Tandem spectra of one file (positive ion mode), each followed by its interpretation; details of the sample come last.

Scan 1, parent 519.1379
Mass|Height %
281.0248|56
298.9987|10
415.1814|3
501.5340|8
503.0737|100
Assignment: Likely siloxane background ion. A better scan would help confirm this. Estimated probability 0.93. Elutes at 11.5 min.

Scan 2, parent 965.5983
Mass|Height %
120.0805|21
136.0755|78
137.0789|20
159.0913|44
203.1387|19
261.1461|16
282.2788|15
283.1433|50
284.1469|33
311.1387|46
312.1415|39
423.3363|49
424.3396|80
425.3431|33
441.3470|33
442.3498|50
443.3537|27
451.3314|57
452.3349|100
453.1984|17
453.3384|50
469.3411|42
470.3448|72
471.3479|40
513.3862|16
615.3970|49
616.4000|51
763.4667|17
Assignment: Low-mass fragments fit 159.0913 C10H11N2+, 136.0755 C8H10NO+, 120.0805 C8H10N+. Commonly read as 159.0913 (tryptophan immonium), 136.0755 (tyrosine immonium), 120.0805 (phenylalanine immonium), though other structures fit. Elutes at 11.6 min.

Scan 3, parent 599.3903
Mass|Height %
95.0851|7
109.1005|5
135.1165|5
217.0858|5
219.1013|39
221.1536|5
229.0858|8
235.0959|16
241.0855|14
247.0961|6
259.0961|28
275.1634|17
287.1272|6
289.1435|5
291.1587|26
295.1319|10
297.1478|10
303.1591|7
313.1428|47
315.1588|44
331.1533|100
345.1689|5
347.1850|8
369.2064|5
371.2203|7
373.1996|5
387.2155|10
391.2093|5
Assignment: Tentative formulas, best first: C36H55O7+ (100% of fragment height). Low-mass fragments fit 95.0851 C7H11+. Elutes at 11.6 min.

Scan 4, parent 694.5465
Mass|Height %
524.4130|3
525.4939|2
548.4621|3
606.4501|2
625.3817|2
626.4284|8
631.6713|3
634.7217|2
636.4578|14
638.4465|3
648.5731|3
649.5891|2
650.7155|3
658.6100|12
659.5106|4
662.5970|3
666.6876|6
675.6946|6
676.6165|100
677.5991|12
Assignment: Likely inorganic or metal-containing ion. Estimated probability 0.65. Elutes at 11.6 min.

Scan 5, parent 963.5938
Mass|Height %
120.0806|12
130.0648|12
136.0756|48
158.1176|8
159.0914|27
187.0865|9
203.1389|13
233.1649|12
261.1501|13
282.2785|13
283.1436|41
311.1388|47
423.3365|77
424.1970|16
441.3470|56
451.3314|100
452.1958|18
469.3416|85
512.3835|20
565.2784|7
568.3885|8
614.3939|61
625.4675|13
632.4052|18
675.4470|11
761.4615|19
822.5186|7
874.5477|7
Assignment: Low-mass fragments fit 159.0914 C10H11N2+, 136.0756 C8H10NO+, 130.0648 C9H8N+. Commonly read as 159.0914 (tryptophan immonium), 136.0756 (tyrosine immonium), though other structures fit. Elutes at 11.6 min.

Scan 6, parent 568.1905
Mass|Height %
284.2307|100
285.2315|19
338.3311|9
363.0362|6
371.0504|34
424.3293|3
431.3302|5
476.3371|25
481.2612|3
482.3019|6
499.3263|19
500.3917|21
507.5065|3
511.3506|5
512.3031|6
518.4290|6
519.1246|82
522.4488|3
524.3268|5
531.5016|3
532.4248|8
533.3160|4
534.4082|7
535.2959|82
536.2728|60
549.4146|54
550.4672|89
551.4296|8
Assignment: Likely siloxane background ion. A better scan would help confirm this. Estimated probability 0.93. Elutes at 11.7 min.

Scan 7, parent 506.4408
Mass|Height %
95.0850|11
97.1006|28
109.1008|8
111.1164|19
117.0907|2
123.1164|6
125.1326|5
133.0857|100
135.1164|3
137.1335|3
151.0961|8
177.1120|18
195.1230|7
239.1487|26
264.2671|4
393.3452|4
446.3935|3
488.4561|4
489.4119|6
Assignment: Tentatively CCCCCCCCC=CCCCCCCCCOCCOCCOCCOCCOCCO or a related isomer (C28H56O6, [M+NH4]+). Class: Organooxygen compounds. Estimated probability 0.66. Elutes at 11.7 min.
Chance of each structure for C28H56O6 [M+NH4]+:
  CCCCCCCCC=CCCCCCCCCOCCOCCOCCOCCOCCO: 0.66
  none of these: 0.34

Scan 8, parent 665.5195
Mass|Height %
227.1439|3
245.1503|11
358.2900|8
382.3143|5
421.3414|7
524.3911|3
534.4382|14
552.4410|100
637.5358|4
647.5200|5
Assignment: Ion C37H69N4O6+, likely [M+H]+ of C37H68N4O6; structure open. Class: Peptidomimetics. A better scan would help confirm this. Estimated probability 0.84. Elutes at 11.7 min.

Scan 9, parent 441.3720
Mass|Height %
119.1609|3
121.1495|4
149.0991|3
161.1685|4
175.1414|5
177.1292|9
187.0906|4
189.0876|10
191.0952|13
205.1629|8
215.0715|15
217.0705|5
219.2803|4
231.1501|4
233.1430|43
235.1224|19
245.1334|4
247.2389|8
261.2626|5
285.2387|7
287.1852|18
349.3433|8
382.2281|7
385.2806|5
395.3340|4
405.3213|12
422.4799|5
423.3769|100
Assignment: Ion formula probably C30H49O2+. A better scan would help confirm this. Much of the strong signal is not assigned to this ion. Elutes at 11.7 min.

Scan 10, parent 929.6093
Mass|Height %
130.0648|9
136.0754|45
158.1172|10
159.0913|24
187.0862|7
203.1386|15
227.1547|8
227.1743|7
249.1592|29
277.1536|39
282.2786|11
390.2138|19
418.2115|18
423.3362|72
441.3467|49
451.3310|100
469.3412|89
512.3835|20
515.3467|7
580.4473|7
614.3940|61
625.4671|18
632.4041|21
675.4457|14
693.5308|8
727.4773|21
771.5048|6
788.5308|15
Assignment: Low-mass fragments fit 159.0913 C10H11N2+, 158.1172 C8H16NO2+, 136.0754 C8H10NO+. Commonly read as 159.0913 (tryptophan immonium), 136.0754 (tyrosine immonium), though other structures fit. Elutes at 11.7 min.

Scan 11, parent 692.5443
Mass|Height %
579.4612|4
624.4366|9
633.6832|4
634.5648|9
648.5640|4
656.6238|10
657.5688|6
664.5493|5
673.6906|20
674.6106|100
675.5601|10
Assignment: Likely inorganic or metal-containing ion. Estimated probability 0.65. Elutes at 11.8 min.

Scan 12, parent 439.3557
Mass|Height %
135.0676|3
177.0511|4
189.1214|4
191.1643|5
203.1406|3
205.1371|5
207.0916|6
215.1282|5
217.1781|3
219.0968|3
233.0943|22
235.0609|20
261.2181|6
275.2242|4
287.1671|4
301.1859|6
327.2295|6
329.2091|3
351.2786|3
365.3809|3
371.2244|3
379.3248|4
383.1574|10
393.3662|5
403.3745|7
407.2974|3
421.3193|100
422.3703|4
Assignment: Ion formula probably C30H47O2+. A better scan would help confirm this. Much of the strong signal is not assigned to this ion. Elutes at 11.8 min.

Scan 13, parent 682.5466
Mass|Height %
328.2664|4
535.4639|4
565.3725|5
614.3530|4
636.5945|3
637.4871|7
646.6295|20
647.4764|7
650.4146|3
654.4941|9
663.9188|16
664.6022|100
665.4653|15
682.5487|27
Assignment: Ion formula probably C37H72N5O6+. This ion alone may not settle the call. Much of the strong signal is not assigned to this ion. Elutes at 11.8 min.

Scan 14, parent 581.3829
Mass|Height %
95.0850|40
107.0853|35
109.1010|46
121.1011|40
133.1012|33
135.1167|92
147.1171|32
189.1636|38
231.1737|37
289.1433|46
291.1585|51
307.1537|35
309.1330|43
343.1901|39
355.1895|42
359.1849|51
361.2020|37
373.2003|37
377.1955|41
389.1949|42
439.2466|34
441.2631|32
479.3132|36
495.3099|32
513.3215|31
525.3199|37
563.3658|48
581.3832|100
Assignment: Ion formula probably C36H53O6+. Estimated probability 0.88. Elutes at 11.8 min.

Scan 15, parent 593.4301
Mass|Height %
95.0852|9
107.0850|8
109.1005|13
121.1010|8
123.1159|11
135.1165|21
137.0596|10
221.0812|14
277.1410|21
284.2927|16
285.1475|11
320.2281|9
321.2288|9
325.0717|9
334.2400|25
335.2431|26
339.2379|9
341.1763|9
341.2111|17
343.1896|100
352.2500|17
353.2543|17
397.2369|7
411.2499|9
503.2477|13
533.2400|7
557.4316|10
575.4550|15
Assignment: Tentative formulas, best first: C37H57N2O4+ (86% of fragment height). Low-mass fragments fit 135.1165 C10H15+, 123.1159 C9H15+, 109.1005 C8H13+. Elutes at 11.9 min.

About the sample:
Source given for the study: soil microbial community
Mass spectrometer: LTQ Orbitrap Velos Pro
This injection: material: arid grassland soil; treatment: rewetting with water to 19% gravimetric water; method: LC-MS/MS positive mode, reversed-phase lipidomics; time: 180 min after wet-up
Study: Influence of drought and wet-up on the soil lipidome (PNNL Soils SFA)
